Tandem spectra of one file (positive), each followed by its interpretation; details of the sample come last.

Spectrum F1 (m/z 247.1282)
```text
55.054:54 C4H7+
56.050:74 C3H6N+
70.065:81 C4H8N+
72.081:999 C4H10N+
83.060:57 C4H7N2+
84.044:907 C4H6NO+
84.081:101 C5H10N+
86.096:719 C5H12N+
98.984:65
102.055:131 C4H8NO2+
118.086:382 C5H12NO2+
129.102:62 C6H13N2O+
138.091:51 C8H12NO+
183.113:584 C9H15N2O2+ (loss of CH2O2 + H2O)
211.108:66 C10H15N2O3+ (loss of 2 H2O)
229.118:564 C10H17N2O4+ (loss of H2O)
247.128:62 C10H19N2O5+ (precursor)
```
Tentatively H-glu-val-oh, CC(C)C(NC(=O)C(N)CCC(=O)O)C(=O)O or a related isomer (C10H18N2O5, [M+H]+). Eluted at 1.1 min.
Chance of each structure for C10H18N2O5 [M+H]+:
  H-glu-val-oh, CC(C)C(NC(=O)C(N)CCC(=O)O)C(=O)O: 64%
  gamma-glutamylvaline, CC(C)C(NC(=O)CCC(N)C(=O)O)C(=O)O: 4%
  not listed: 32%

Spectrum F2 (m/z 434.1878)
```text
58.065:33 C3H8N+
70.065:75 C4H8N+
72.081:236 C4H10N+
84.081:79 C5H10N+
99.055:32 C4H7N2O+
107.993:39 C2H6NS2+
110.096:31 C7H12N+
112.039:71 C5H6NO2+
112.112:67 C7H14N+
127.086:235 C6H11N2O+
151.086:28 C8H11N2O+
159.058:67 C6H11N2OS+
169.097:212 C8H13N2O2+
201.069:127
240.170:31 C12H22N3O2+
257.196:24 C12H25N4O2+
272.142:27 C12H22N3O2S+
306.131:27 C12H24N3O2S2+
323.156:51 C12H27N4O2S2+
392.177:37 C15H30N5O3S2+ (loss of C2H2O)
416.177:28 C17H30N5O3S2+ (loss of H2O)
434.188:999 C17H32N5O4S2+ (precursor)
```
Likely formula C17H31N5O4S2 ([M+H]+, ion C17H32N5O4S2+). Likely class: Carboxylic acids and derivatives. Eluted at 1.1 min.

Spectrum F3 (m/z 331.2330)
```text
70.065:40 C4H8N+
72.081:92 C4H10N+
84.044:41 C4H6NO+
84.081:999 C5H10N+
86.096:230 C5H12N+
101.107:46 C5H13N2+
129.102:531 C6H13N2O+
130.050:40 C5H8NO3+
147.076:78 C5H11N2O3+
157.133:48 C8H17N2O+
331.233:357 C15H31N4O4+ (precursor)
```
Tentatively Lys-Ala-Leu, CC(C)CC(NC(=O)C(C)NC(=O)C(N)CCCCN)C(=O)O or a related isomer (C15H30N4O4, [M+H]+). Eluted at 1.1 min.
Chance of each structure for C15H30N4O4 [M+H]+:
  Lys-Ala-Ile, CCC(C)C(NC(=O)C(C)NC(=O)C(N)CCCCN)C(=O)O: 30%
  Lys-Ala-Leu, CC(C)CC(NC(=O)C(C)NC(=O)C(N)CCCCN)C(=O)O: 12%
  Lys-Ile-Ala, CCC(C)C(NC(=O)C(N)CCCCN)C(=O)NC(C)C(=O)O: 5%
  not listed: 53%

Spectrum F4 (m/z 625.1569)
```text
155.031:145 C5H8NaO4+
173.041:32 C5H10NaO5+
225.042:22
229.032:25 C7H10NaO7+
239.096:26
287.073:473 C10H16NaO8+
305.084:92 C10H18NaO9+
419.115:502 C15H24NaO12+
437.125:103 C15H26NaO13+
625.157:999 C22H34NaO19+ (precursor)
```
Likely formula C22H34O19 ([M+Na]+, ion C22H34NaO19+). Eluted at 1.1 min.
Chance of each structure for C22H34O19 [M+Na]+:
  Ribocitrin, O=C(O)CCC(CC(=O)O)(OC1OC(CO)C(OC2OC(CO)C(O)C2OC2OC(CO)C(O)C2O)C1O)C(=O)O: 46%
  O=C(O)CCC(CC(=O)O)(OC1OC(CO)C(OC2OC(CO)C(O)C2O)C1OC1OC(CO)C(O)C1O)C(=O)O: 18%
  not listed: 36%

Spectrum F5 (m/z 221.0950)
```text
56.050:247 C3H6N+
61.011:133 C2H5S+
74.060:131 C3H8NO+
102.055:60 C4H8NO2+
104.053:452 C4H10NS+
127.086:146 C6H11N2O+ (loss of C2H6O2S)
130.050:55 C5H8NO3+ (loss of C3H9NS)
133.032:314 C5H9O2S+ (loss of C3H8N2O)
136.076:51 C8H10NO+ (loss of H7NO2S)
150.058:999 C5H12NO2S+ (loss of C3H5NO)
173.092:72 C7H13N2O3+ (loss of CH4S)
175.089:83 C7H15N2OS+ (loss of CH2O2)
221.094:108 C8H17N2O3S+ (precursor)
```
Likely Alanyl-methionine, CSCCC(NC(=O)C(C)N)C(=O)O or a close isomer (C8H16N2O3S, [M+H]+). Eluted at 1.1 min.
Chance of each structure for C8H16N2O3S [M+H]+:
  Alanyl-methionine, CSCCC(NC(=O)C(C)N)C(=O)O: 74%
  not listed: 26%

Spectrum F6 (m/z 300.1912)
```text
55.054:42 C4H7+
56.050:36 C3H6N+
70.065:109 C4H8N+
72.081:37 C4H10N+
80.049:27 C5H6N+
82.065:44 C5H8N+
84.081:197 C5H10N+
85.065:28 C5H9O+
86.096:53 C5H12N+
94.065:44 C6H8N+
98.096:54 C6H12N+
101.060:28 C5H9O2+
112.112:31 C7H14N+
126.091:36 C7H12NO+
136.062:78
136.075:36 C8H10NO+
138.091:34 C8H12NO+
157.097:39 C7H13N2O2+
171.113:52 C8H15N2O2+
237.159:107 C13H21N2O2+ (loss of CH5NO2)
255.170:538 C13H23N2O3+ (loss of CH3NO)
300.191:999 C14H26N3O4+ (precursor)
```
Ion formula probably C14H26N3O4+. Eluted at 1.1 min.

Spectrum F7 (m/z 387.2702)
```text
55.054:47 C4H7+
60.056:121
70.065:708 C4H8N+
72.081:461 C4H10N+
84.044:42 C4H6NO+
84.081:91 C5H10N+
86.096:729 C5H12N+
102.055:37 C4H8NO2+
112.087:55 C5H10N3+
115.087:49 C5H11N2O+
116.070:147 C5H10NO2+
129.102:47 C6H13N2O+
130.097:45 C5H12N3O+
142.097:43 C6H12N3O+
156.113:44 C7H14N3O+
158.092:112 C6H12N3O2+
175.119:352 C6H15N4O2+
185.164:149 C10H21N2O+
187.107:268 C8H15N2O3+
213.159:30 C11H21N2O2+
271.175:36 C12H23N4O3+
387.270:999 C17H35N6O4+ (precursor)
```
Tentatively VIR, CCC(C)C(NC(=O)C(N)C(C)C)C(=O)NC(CCCN=C(N)N)C(=O)O or a related isomer (C17H34N6O4, [M+H]+). Eluted at 1.1 min.
Chance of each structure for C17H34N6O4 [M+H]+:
  VIR, CCC(C)C(NC(=O)C(N)C(C)C)C(=O)NC(CCCN=C(N)N)C(=O)O: 18%
  valylleucylarginine, CC(C)CC(NC(=O)C(N)C(C)C)C(=O)NC(CCCN=C(N)N)C(=O)O: 10%
  not listed: 72%

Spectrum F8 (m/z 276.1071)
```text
60.044:169 C2H6NO+
70.065:91 C4H8N+
72.081:469 C4H10N+
74.060:113 C3H8NO+
84.044:275 C4H6NO+
84.081:66 C5H10N+
86.096:339 C5H12N+
96.044:209 C5H6NO+
98.060:108 C5H8NO+
109.028:61 C6H5O2+
126.055:332 C6H8NO2+
129.102:65
131.081:111
138.055:999 C7H8NO2+
143.118:74
144.065:220 C6H10NO3+
159.076:113
159.113:271
168.065:188 C8H10NO3+
186.076:141 C8H12NO4+ (loss of C3H6O3)
187.107:130
276.108:74 C11H18NO7+ (precursor)
```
Tentatively N-Acetylmuramic Acid, CC(=O)NC1C(O)OC(CO)C(O)C1OC(C)C(=O)O (C11H19NO8, [M+H-H2O]+). Likely class: Organooxygen compounds. Eluted at 1.1 min.
Chance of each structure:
  N-Acetylmuramic Acid, CC(=O)NC1C(O)OC(CO)C(O)C1OC(C)C(=O)O as [M+H-H2O]+: 68%
  CC(O)=NC1C2OCC(O2)C(O)C1OC(C)C(=O)O as [M+H]+: 18%
  not listed: 14%

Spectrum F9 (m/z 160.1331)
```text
55.054:107 C4H7+
57.034:44 C3H5O+
60.081:137 C3H10N+
69.033:73 C4H5O+ (loss of C4H13NO)
70.065:135 C4H8N+ (loss of C4H10O2)
83.049:69 C5H7O+ (loss of C3H11NO)
86.060:196 C4H8NO+ (loss of C4H10O)
96.081:57 C6H10N+ (loss of C2H8O2)
98.060:963 C5H8NO+ (loss of C3H10O)
100.076:69 C5H10NO+ (loss of C3H8O)
101.060:263 C5H9O2+ (loss of C3H9N)
112.076:41 C6H10NO+ (loss of C2H8O)
113.963:89
114.128:427 C7H16N+ (loss of CH2O2)
124.076:158
131.974:42
142.086:999
160.133:541 C8H18NO2+ (precursor)
```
Ion formula C8H18NO2+; adduct and structure open. Eluted at 1.1 min.

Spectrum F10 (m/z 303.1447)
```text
70.065:54 C4H8N+
72.081:85 C4H10N+
83.060:110 C4H7N2+
86.096:149 C5H12N+
87.055:48 C3H7N2O+
93.045:66 C5H5N2+
110.071:999 C5H8N3+
133.061:118 C4H9N2O3+
143.118:100 C7H15N2O+
156.077:41 C6H10N3O2+
285.133:62
303.144:135 C15H19N4O3+ (precursor)
```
Tentatively Histidinyl-Phenylalanine, NC(Cc1cnc[nH]1)C(=O)NC(Cc1ccccc1)C(=O)O or a related isomer (C15H18N4O3, [M+H]+). Eluted at 1.1 min.
Chance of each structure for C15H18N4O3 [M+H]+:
  Histidinyl-Phenylalanine, NC(Cc1cnc[nH]1)C(=O)NC(Cc1ccccc1)C(=O)O: 34%
  Phe-his, NC(Cc1ccccc1)C(=O)NC(Cc1cnc[nH]1)C(=O)O: 5%
  not listed: 61%

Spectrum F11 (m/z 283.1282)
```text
56.050:172 C3H6N+
58.065:53 C3H8N+
70.065:73 C4H8N+
74.060:999 C3H8NO+
119.049:71 C8H7O+
123.044:91 C7H7O2+
136.075:295 C8H10NO+
165.054:183 C9H9O3+
182.081:353 C9H12NO3+
237.123:101 C12H17N2O3+ (loss of CH2O2)
265.117:44 C13H17N2O4+ (loss of H2O)
283.129:223 C13H19N2O5+ (precursor)
```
Likely Thr-Tyr, CC(O)C(N)C(=O)NC(Cc1ccc(O)cc1)C(=O)O or a close isomer (C13H18N2O5, [M+H]+). Eluted at 1.2 min.
Chance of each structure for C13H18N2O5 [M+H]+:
  Thr-Tyr, CC(O)C(N)C(=O)NC(Cc1ccc(O)cc1)C(=O)O: 76%
  not listed: 24%

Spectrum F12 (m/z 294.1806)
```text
84.081:999 C5H10N+
120.081:59 C8H10N+
129.102:133 C6H13N2O+
147.113:42 C6H15N2O2+
277.154:56 C15H21N2O3+ (loss of NH3)
294.181:178 C15H24N3O3+ (precursor)
```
Tentatively Lysylphenylalanine, NCCCCC(N)C(=O)NC(Cc1ccccc1)C(=O)O or a related isomer (C15H23N3O3, [M+H]+). Eluted at 1.2 min.
Chance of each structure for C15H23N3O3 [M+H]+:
  Lysylphenylalanine, NCCCCC(N)C(=O)NC(Cc1ccccc1)C(=O)O: 59%
  phenylalanyllysine, NCCCCC(NC(=O)C(N)Cc1ccccc1)C(=O)O: 6%
  not listed: 35%

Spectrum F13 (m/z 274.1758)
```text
55.054:66 C4H7+
70.065:94 C4H8N+
72.081:999 C4H10N+
74.060:67 C3H8NO+
84.044:42 C4H6NO+
84.081:67 C5H10N+
86.096:102 C5H12N+
171.149:285 C9H19N2O+
175.106:78
187.144:102 C9H19N2O2+ (loss of C3H5NO2)
199.144:196 C10H19N2O2+ (loss of C2H5NO2)
```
Tentatively Val-Val-Gly, CC(C)C(N)C(=O)NC(C(=O)NCC(=O)O)C(C)C or a related isomer (C12H23N3O4, [M+H]+). Eluted at 1.2 min.
Chance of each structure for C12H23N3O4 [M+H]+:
  Val-Val-Gly, CC(C)C(N)C(=O)NC(C(=O)NCC(=O)O)C(C)C: 57%
  not listed: 43%

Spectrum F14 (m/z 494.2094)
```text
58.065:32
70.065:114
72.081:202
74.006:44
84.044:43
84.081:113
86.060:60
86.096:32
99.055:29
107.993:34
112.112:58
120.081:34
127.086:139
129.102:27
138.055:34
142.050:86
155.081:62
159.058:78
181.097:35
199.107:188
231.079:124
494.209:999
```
Formula candidates: C27H32N3O4S+ (score 0.60, explains 97%). Top candidate: [M+H]+ of C27H31N3O4S. Under C27H32N3O4S+: peaks explained: 231.079 C9H15N2O3S+, 199.107 C9H15N2O3+, 181.097 C9H13N2O2+, 159.058 C6H11N2OS+, 155.081 C7H11N2O2+, 142.050 C6H8NO3+, 138.055 C7H8NO2+, 129.102 C6H13N2O+, 127.086 C6H11N2O+, 120.081 C8H10N+, 112.112 C7H14N+, 99.055 C4H7N2O+, 86.096 C5H12N+, 86.060 C4H8NO+, 84.081 C5H10N+, 84.044 C4H6NO+, 74.006 C2H4NS+, 72.081 C4H10N+, 70.065 C4H8N+, 58.065 C3H8N+. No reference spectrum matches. Eluted at 1.2 min.

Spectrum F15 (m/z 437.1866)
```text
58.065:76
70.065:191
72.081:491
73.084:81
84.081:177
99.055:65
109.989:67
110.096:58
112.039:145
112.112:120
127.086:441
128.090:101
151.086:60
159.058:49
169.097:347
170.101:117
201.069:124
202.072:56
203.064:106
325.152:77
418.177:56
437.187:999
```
By mass alone: 169.097 C8H13N2O2+, 127.086 C6H11N2O+, 112.112 C7H14N+, 112.039 C5H6NO2+, 110.096 C7H12N+, 99.055 C4H7N2O+, 84.081 C5H10N+, 72.081 C4H10N+, 70.065 C4H8N+, 58.065 C3H8N+. Often a marker: 84.081 (lysine or pipecolate immonium), 70.065 (proline immonium); isomers are possible. No formula scored well. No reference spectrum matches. Eluted at 1.2 min.

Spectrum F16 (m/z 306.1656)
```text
56.050:225 C3H6N+
60.045:150 C2H6NO+
61.011:161
72.081:75 C4H10N+
74.060:67 C3H8NO+
84.081:999 C5H10N+
86.096:377 C5H12N+
87.055:58 C3H7N2O+
104.053:296
116.070:112 C5H10NO2+
129.102:308 C6H13N2O+
130.086:289 C6H12NO2+
147.113:207 C6H15N2O2+
161.092:74 C6H13N2O3+
173.128:466 C8H17N2O2+
189.087:81 C7H13N2O4+
201.123:156 C9H17N2O3+
270.126:64
288.132:117 C12H20N2O6+•
```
Likely formula C12H23N3O6 ([M+H]+, ion C12H24N3O6+). This scan alone may not settle the call. Eluted at 1.2 min.
Chance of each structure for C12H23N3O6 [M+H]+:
  Ser-Thr-Val, CC(C)C(NC(=O)C(NC(=O)C(N)CO)C(C)O)C(=O)O: 30%
  not listed: 70%

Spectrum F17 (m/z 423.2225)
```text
84.081:999 C5H10N+
86.096:44 C5H12N+
120.081:180 C8H10N+
129.102:399 C6H13N2O+
136.076:61 C8H10NO+
276.171:55 C15H22N3O2+
423.221:297 C20H31N4O6+ (precursor)
```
Tentatively Lys-Phe-Glu, NCCCCC(N)C(=O)NC(Cc1ccccc1)C(=O)NC(CCC(=O)O)C(=O)O or a related isomer (C20H30N4O6, [M+H]+). Likely class: Polypeptides. Eluted at 1.2 min.
Chance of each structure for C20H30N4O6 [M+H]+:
  Lys-Phe-Glu, NCCCCC(N)C(=O)NC(Cc1ccccc1)C(=O)NC(CCC(=O)O)C(=O)O: 68%
  not listed: 32%

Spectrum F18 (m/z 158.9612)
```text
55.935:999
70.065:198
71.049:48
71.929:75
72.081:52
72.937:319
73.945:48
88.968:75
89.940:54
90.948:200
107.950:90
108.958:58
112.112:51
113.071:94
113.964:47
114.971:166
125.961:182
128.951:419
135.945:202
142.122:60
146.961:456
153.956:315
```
Reads as inorganic or metal-containing ion. Eluted at 1.3 min.

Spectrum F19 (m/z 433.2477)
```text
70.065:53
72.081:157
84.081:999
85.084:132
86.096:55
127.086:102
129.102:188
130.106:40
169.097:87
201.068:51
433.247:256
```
Ion formula probably C18H34N5O7+. The selected precursor is its M+1 isotope peak. Eluted at 1.3 min.

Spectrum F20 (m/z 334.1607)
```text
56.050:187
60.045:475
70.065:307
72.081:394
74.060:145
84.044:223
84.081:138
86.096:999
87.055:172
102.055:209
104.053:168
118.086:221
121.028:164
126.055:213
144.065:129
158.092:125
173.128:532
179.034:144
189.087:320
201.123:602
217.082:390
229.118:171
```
Formula candidates: C13H24N3O7+ (score 0.79, explains 96%). Top candidate: [M+H]+ of C13H23N3O7. Under C13H24N3O7+: peaks explained: 229.118 C10H17N2O4+, 217.082 C8H13N2O5+, 201.123 C9H17N2O3+, 189.087 C7H13N2O4+, 179.034 C9H7O4+, 173.128 C8H17N2O2+, 158.092 C6H12N3O2+, 144.065 C6H10NO3+, 126.055 C6H8NO2+, 121.028 C7H5O2+, 118.086 C5H12NO2+, 102.055 C4H8NO2+, 87.055 C3H7N2O+, 86.096 C5H12N+, 84.081 C5H10N+, 84.044 C4H6NO+, 74.060 C3H8NO+, 72.081 C4H10N+, 70.065 C4H8N+, 60.045 C2H6NO+, 56.050 C3H6N+. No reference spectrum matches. Eluted at 1.3 min.

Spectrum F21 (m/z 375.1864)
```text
70.065:206 C4H8N+
72.081:585 C4H10N+
83.060:151 C4H7N2+
84.044:503 C4H6NO+
84.081:452 C5H10N+
86.096:999 C5H12N+
87.055:84 C3H7N2O+
87.100:76
88.039:97 C3H6NO2+
102.055:155 C4H8NO2+
118.086:132 C5H12NO2+
129.102:275 C6H13N2O+
130.050:236 C5H8NO3+
130.086:76 C6H12NO2+
141.102:101 C7H13N2O+
147.076:310 C5H11N2O3+
147.113:103 C6H15N2O2+
183.112:110 C9H15N2O2+
200.139:269 C9H18N3O2+
201.123:201 C9H17N2O3+
228.134:123 C10H18N3O3+
357.173:111
```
Tentatively Leu-Asn-Glu, CC(C)CC(N)C(=O)NC(CC(N)=O)C(=O)NC(CCC(=O)O)C(=O)O or a related isomer (C15H26N4O7, [M+H]+). Likely class: Polypeptides. Eluted at 1.4 min.

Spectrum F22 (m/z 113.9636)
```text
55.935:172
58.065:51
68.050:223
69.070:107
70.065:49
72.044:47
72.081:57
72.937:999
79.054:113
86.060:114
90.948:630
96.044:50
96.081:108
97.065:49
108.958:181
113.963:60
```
Likely iron adduct ion: FeC2H4NO+. Eluted at 1.4 min.

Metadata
Sample origin: Mus musculus
Acquired on: Q Exactive
Run details: material: feces; extract: 70% methanol
Data set: BAAT knockout mouse metabolome
Tags: Mouse, bile acid, BAAT
